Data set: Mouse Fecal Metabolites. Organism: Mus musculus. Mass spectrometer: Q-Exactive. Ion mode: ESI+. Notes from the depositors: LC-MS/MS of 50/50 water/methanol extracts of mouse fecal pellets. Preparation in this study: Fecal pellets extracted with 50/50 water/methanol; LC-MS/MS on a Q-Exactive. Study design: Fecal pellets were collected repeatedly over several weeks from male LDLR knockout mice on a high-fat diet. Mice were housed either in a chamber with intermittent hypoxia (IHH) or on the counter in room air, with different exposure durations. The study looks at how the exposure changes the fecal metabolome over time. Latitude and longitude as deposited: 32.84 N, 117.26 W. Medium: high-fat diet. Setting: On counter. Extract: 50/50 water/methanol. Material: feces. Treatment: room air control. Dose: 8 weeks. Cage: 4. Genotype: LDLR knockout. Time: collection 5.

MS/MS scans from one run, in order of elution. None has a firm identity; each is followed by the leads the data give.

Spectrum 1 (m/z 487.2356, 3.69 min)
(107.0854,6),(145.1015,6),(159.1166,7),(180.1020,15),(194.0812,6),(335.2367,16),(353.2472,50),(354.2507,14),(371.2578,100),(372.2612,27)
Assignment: The ion is C24H39O8S+. This scan alone may not settle the call. Much of the strong signal is not assigned to this ion.

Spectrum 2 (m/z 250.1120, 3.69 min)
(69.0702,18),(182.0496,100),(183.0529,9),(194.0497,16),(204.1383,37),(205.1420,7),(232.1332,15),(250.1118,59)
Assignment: Precursor loses C4H8 to 194.0497, C5H8 to 182.0496. Peaks explained: 194.0497 C7H8N5S+, 182.0496 C6H8N5S+, 69.0702 C5H9+. [M+H]+ of C11H15N5S; best candidate, uncertain: N-(3-methylbut-2-enyl)-2-methylsulfanyl-7H-purin-6-amine, CSc1nc(NCC=C(C)C)c2[nH]cnc2n1. Class: Imidazopyrimidines.
Candidates for C11H15N5S [M+H]+, with the chance of each: 69% N-(3-methylbut-2-enyl)-2-methylsulfanyl-7H-purin-6-amine, CSc1nc(NCC=C(C)C)c2[nH]cnc2n1; 31% something else

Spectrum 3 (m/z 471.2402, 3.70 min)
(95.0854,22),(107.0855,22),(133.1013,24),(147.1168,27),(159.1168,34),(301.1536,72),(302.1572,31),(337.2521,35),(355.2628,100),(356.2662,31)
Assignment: Peaks explained: 159.1168 C12H15+, 147.1168 C11H15+, 133.1013 C10H13+, 95.0854 C7H11+. Ion formula probably C24H39O7S+.

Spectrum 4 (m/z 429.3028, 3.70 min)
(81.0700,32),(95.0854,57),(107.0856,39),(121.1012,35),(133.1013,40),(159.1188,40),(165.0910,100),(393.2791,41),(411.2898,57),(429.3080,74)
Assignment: Low-mass fragments fit 133.1013 C10H13+, 121.1012 C9H13+, 107.0856 C8H11+, 95.0854 C7H11+, 81.0700 C6H9+. Formula: undetermined. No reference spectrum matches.

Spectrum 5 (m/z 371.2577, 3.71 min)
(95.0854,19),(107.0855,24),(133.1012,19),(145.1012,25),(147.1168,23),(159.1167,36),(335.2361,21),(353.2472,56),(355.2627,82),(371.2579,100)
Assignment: Precursor loses H2O to 353.2472, 2 H2O to 335.2361. Assigned ions: 353.2472 C24H33O2+, 335.2361 C24H31O+, 159.1167 C12H15+, 147.1168 C11H15+, 145.1012 C11H13+, 107.0855 C8H11+. The ion is C24H35O3+. Class: Steroids and steroid derivatives.

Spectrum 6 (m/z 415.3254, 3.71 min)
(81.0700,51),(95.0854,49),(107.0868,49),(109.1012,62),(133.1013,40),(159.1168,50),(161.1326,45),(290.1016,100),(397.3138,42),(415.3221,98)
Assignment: Precursor loses H2O to 397.3138. Low-mass fragments fit 161.1326 C12H17+, 159.1168 C12H15+, 133.1013 C10H13+, 109.1012 C8H13+, 107.0868 C8H11+, 95.0854 C7H11+, 81.0700 C6H9+. Formula: undetermined. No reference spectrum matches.

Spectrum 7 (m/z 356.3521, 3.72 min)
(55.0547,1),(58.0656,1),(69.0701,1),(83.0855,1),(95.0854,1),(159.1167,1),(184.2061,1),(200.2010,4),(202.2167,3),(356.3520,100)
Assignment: Ion formula probably C22H46NO2+.

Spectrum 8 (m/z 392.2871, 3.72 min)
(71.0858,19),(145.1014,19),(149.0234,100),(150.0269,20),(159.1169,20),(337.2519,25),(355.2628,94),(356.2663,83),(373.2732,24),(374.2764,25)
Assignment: Precursor loses H2O to 374.2764, 2 H2O to 356.2663. The ion is C24H39O4+. What was isolated is the M+1 isotope of that ion.

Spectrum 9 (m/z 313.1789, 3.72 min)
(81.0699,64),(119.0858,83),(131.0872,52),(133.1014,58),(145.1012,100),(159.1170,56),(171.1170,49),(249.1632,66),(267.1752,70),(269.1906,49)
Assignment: Precursor loses CO2 to 269.1906, CH2O2 to 267.1752, CH2O2 + H2O to 249.1632. Low-mass fragments fit 171.1170 C13H15+, 159.1170 C12H15+, 145.1012 C11H13+, 133.1014 C10H13+, 119.0858 C9H11+, 81.0699 C6H9+. Formula: undetermined. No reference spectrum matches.

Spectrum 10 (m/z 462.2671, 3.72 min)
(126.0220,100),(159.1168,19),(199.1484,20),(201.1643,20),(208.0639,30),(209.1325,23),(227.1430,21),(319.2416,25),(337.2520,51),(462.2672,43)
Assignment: Peaks explained: 337.2520 C24H33O+, 319.2416 C24H31+, 227.1430 C16H19O+, 209.1325 C16H17+, 208.0639 C7H14NO4S+, 126.0220 C2H8NO3S+. Ion formula probably C26H40NO4S+.

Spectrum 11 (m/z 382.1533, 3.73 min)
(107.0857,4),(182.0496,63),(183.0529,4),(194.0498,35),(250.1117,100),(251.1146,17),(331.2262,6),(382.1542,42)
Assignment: Precursor loses C5H8O4 to 250.1117. [M+H]+ of C16H23N5O4S, probably CSc1nc(NCC=C(C)C)c2ncn(C3OC(CO)C(O)C3O)c2n1. Class: Purine nucleosides.
Candidates for C16H23N5O4S [M+H]+, with the chance of each: 73% CSc1nc(NCC=C(C)C)c2ncn(C3OC(CO)C(O)C3O)c2n1; 27% something else

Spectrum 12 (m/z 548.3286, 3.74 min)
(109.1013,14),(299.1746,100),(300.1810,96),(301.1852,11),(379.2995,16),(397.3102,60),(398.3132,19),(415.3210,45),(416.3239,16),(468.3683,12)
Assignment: The ion is C27H50NO8S+. This scan alone may not settle the call.

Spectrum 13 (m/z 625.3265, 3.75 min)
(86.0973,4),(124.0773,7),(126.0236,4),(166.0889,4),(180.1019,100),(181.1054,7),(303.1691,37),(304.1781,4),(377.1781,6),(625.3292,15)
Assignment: Ion C33H45N4O8+, likely [M+H]+ of C33H44N4O8; structure open. This scan alone may not settle the call.

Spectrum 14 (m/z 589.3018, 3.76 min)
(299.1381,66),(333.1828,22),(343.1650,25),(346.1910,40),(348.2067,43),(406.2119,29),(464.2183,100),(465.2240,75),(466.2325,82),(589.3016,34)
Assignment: Fragments: 466.2325 C26H32N3O5+, 465.2240 C28H33O6+, 464.2183 C26H30N3O5+. Ion C33H41N4O6+, likely [M+H]+ of C33H40N4O6; structure open.
Candidates for C33H40N4O6 [M+H]+, with the chance of each: 13% CC=C1C(=CC2=NC(=Cc3[nH]c(CC4NC(=O)C(CC)=C4C)c(C)c3CCC(=O)O)C(CCC(=O)O)=C2C)NC(=O)C1C (in silico); 87% something else

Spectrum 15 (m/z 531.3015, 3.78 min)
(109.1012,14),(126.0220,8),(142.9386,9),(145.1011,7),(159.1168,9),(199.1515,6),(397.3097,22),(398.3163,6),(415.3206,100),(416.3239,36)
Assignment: Fragment formulas: 159.1168 C12H15+, 145.1011 C11H13+, 109.1012 C8H13+. Ion C27H47O8S+, likely [M+H]+ of C27H46O8S; structure open.

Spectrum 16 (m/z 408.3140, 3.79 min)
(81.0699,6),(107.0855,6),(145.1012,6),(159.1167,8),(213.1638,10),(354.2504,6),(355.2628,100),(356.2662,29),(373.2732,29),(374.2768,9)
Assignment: Main product ions: 373.2732 C24H37O3+, 355.2628 C24H35O2+, 213.1638 C16H21+, 159.1167 C12H15+, 145.1012 C11H13+, 107.0855 C8H11+. [M+NH4]+ of C24H38O4; a weak lead is 7alpha-hydroxy-3-oxo-5beta-cholan-24-oate, CC(CCC(=O)O)C1CCC2C3C(O)CC4CC(=O)CCC4(C)C3CCC12C or something close to it. Class: Steroids and steroid derivatives.
Candidates for C24H38O4 [M+NH4]+, with the chance of each: 30% Apocholic acid, CC(CCC(=O)O)C1CCC2=C3CCC4CC(O)CCC4(C)C3CC(O)C21C; 12% 7alpha-hydroxy-3-oxo-5beta-cholan-24-oate, CC(CCC(=O)O)C1CCC2C3C(O)CC4CC(=O)CCC4(C)C3CCC12C; 58% something else

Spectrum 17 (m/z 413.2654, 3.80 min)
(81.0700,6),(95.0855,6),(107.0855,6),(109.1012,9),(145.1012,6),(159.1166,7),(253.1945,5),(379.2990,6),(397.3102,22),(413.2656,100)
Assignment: Fragments: 159.1166 C12H15+, 109.1012 C8H13+. Ion C24H38NaO4+, likely [M+Na]+ of C24H38O4; structure open. Class: Steroids and steroid derivatives.
Candidates for C24H38O4 [M+Na]+, with the chance of each: 18% Apocholic acid, CC(CCC(=O)O)C1CCC2=C3CCC4CC(O)CCC4(C)C3CC(O)C21C; 10% CC(CCC(=O)O)C1CCC2C3CC(=O)C4CC(O)CCC4(C)C3CCC12C; 8% 3a,7k-chenodeoxy-cholic-acid, CC(CCC(=O)O)C1CCC2C3C(=O)CC4CC(O)CCC4(C)C3CCC12C; 3% 3beta-Hydroxy-11-oxo-5beta-cholan-24-oic Acid, CC(CCC(=O)O)C1CCC2C3CCC4CC(O)CCC4(C)C3C(=O)CC12C; 61% something else

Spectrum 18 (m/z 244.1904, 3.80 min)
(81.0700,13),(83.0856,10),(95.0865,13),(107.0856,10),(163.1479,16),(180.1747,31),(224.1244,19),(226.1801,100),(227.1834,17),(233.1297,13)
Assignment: Precursor loses H2O to 226.1801, CH2O2 + H2O to 180.1747. Peaks explained: 226.1801 C13H24NO2+, 180.1747 C12H22N+, 163.1479 C12H19+, 81.0700 C6H9+. [M+H]+ of C13H25NO3; a weak lead is N-Undecanoylglycine, CCCCCCCCCCC(=O)NCC(=O)O or something close to it.
Candidates for C13H25NO3 [M+H]+, with the chance of each: 45% N-Undecanoylglycine, CCCCCCCCCCC(=O)NCC(=O)O; 55% something else

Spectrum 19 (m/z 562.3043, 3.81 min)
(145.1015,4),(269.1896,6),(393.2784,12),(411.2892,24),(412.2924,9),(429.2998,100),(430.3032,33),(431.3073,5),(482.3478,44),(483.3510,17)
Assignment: Precursor loses SO3 to 482.3478. Fragment formulas: 482.3478 C27H48NO6+, 269.1896 C19H25O+, 145.1015 C11H13+. Ion formula probably C27H48NO9S+.

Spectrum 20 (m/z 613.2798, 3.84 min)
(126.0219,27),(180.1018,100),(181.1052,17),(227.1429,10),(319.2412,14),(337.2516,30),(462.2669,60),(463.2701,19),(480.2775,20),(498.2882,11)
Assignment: Fragments: 462.2669 C22H40NO9+, 180.1018 C10H14NO2+. [M+NH4]+ of C26H45NO10S2; a weak lead is 3-Sulfocholyltaurine, CC(CCC(=O)NCCS(=O)(=O)O)C1CCC2C3C(O)CC4CC(OS(=O)(=O)O)CCC4(C)C3CC(O)C12C or something close to it.
Candidates for C26H45NO10S2 [M+NH4]+, with the chance of each: 27% 3-Sulfocholyltaurine, CC(CCC(=O)NCCS(=O)(=O)O)C1CCC2C3C(O)CC4CC(OS(=O)(=O)O)CCC4(C)C3CC(O)C12C; 14% CC(CCC(=O)NCCS(=O)(=O)O)C1CCC2C3C(OS(=O)(=O)O)CC4CC(O)CCC4(C)C3CC(O)C12C; 3% CC(CCC(=O)NCCS(=O)(=O)O)C1CCC2C3C(O)CC4CC(O)CCC4(C)C3CC(OS(=O)(=O)O)C12C (in silico); 56% something else

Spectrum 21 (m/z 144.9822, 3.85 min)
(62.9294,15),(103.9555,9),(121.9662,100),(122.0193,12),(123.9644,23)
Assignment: Reads as inorganic or metal-containing ion.

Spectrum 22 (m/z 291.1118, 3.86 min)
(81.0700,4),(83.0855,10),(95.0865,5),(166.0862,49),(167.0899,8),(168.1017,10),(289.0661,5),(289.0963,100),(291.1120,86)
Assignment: Low-mass fragments fit 83.0855 C6H11+. Candidate ion formulas, none certain: C10H19N4O4S+ (86% of fragment height). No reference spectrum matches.

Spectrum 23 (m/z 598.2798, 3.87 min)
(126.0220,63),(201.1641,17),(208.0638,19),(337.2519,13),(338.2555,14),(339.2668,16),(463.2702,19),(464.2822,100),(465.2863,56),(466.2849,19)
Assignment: Candidate ion formulas, none certain: C29H45NO10P+ (100% of fragment height). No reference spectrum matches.

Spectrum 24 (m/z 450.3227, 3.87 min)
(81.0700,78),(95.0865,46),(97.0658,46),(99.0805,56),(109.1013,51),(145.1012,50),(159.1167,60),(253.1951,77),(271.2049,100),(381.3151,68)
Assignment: Peaks explained: 271.2049 C19H27O+, 81.0700 C6H9+. The ion is C26H44NO5+.

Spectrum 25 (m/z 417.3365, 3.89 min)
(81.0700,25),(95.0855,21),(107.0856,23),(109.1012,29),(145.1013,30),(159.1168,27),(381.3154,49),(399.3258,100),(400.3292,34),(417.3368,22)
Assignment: Precursor loses H2O to 399.3258, 2 H2O to 381.3154. Fragment formulas: 399.3258 C27H43O2+, 381.3154 C27H41O+. Ion C27H45O3+, likely [M+H-2H2O]+ of C27H48O5; structure open. Class: Steroids and steroid derivatives.
Candidates for C27H48O5 [M+H-2H2O]+, with the chance of each: 6% CC(CO)CC(O)CC(C)C1CCC2C3C(O)CC4CC(O)CCC4(C)C3CC(O)C12C; 5% Latimerol, CC(CCCC(CO)CO)C1CCC2C3C(O)CC4CC(O)CCC4(C)C3CC(O)C12C; 4% 5beta-Bufol, CC(CCCC(C)(O)CO)C1CCC2C3C(O)CC4CC(O)CCC4(C)C3CC(O)C12C; 85% something else

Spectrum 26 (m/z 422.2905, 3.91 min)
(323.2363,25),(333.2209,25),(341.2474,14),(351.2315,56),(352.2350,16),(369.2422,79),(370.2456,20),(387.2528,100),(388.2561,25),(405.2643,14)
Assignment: Precursor loses NH3 to 405.2643, H2O + NH3 to 387.2528. Fragment formulas: 387.2528 C24H35O4+, 369.2422 C24H33O3+, 351.2315 C24H31O2+, 323.2363 C23H31O+. [M+NH4]+ of C24H36O5; a weak lead is 3a-7,12-diketo-cholanic-acid, CC(CCC(=O)O)C1CCC2C3C(=O)CC4CC(O)CCC4(C)C3CC(=O)C12C or something close to it. Class: Steroids and steroid derivatives.
Candidates for C24H36O5 [M+NH4]+, with the chance of each: 34% 3a-7,12-diketo-cholanic-acid, CC(CCC(=O)O)C1CCC2C3C(=O)CC4CC(O)CCC4(C)C3CC(=O)C12C; 5% 3alpha-Hydroxy-1,7-dioxo-5beta-cholan-24-oic Acid, CC(CCC(=O)O)C1CCC2C3C(=O)CC4CC(O)CC(=O)C4(C)C3CCC12C; 3% CC(CCC(=O)O)C1CCC2C3CC(=O)C4CC(=O)CCC4(C)C3CC(O)C12C; 58% something else

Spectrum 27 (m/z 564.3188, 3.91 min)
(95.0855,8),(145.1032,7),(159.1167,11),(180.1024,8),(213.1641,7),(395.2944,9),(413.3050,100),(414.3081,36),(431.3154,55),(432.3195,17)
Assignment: Peaks explained: 180.1024 C10H14NO2+, 159.1167 C12H15+. Ion C27H50NO9S+, likely [M+NH4]+ of C27H46O9S; structure open.

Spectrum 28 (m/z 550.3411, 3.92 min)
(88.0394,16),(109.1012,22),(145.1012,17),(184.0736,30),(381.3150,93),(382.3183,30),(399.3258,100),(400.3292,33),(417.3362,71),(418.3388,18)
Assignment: Low-mass fragments fit 145.1012 C11H13+, 109.1012 C8H13+, 88.0394 C3H6NO2+. Formula: undetermined. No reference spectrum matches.

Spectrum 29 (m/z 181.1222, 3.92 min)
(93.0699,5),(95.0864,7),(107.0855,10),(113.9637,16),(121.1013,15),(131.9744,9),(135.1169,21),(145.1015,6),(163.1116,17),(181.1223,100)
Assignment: Precursor loses H2O to 163.1116, 2 H2O to 145.1015, CH2O2 to 135.1169, C2H4O2 to 121.1013. Peaks explained: 163.1116 C11H15O+, 135.1169 C10H15+, 121.1013 C9H13+, 107.0855 C8H11+. [M+H]+ of C11H16O2, probably Dihydroactinidiolide, CC1(C)CCCC2(C)OC(=O)C=C12. Class: Benzofurans.
Candidates for C11H16O2 [M+H]+, with the chance of each: 80% Dihydroactinidiolide, CC1(C)CCCC2(C)OC(=O)C=C12; 20% something else

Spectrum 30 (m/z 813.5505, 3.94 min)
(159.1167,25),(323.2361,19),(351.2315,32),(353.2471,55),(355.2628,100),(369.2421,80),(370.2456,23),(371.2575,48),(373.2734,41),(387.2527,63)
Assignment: Fragment formulas: 387.2527 C24H35O4+, 369.2421 C24H33O3+, 355.2628 C24H35O2+, 353.2471 C24H33O2+. Ion formula probably C48H77O10+.

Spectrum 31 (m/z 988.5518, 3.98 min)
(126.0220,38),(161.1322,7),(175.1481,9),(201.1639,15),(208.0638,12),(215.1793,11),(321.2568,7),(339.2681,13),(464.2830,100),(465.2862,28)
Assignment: Low-mass fragments fit 161.1322 C12H17+. Formula: undetermined. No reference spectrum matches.

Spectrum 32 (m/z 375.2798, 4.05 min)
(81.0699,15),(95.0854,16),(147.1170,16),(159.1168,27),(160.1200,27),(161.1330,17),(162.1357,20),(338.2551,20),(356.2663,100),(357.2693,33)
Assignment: Low-mass fragments fit 161.1330 C12H17+, 159.1168 C12H15+, 147.1170 C11H15+, 95.0854 C7H11+, 81.0699 C6H9+. Formula: undetermined. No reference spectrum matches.

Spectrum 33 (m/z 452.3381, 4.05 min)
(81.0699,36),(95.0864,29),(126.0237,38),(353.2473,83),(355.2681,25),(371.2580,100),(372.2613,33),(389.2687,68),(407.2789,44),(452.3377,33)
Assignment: Precursor loses C2H7N to 407.2789. Fragments: 371.2580 C24H35O3+, 353.2473 C24H33O2+. Ion formula probably C26H46NO5+.

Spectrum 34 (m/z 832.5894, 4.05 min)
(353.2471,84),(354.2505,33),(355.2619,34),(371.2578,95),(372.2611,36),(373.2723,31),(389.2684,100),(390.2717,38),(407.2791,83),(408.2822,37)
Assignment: Formula: undetermined. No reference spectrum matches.
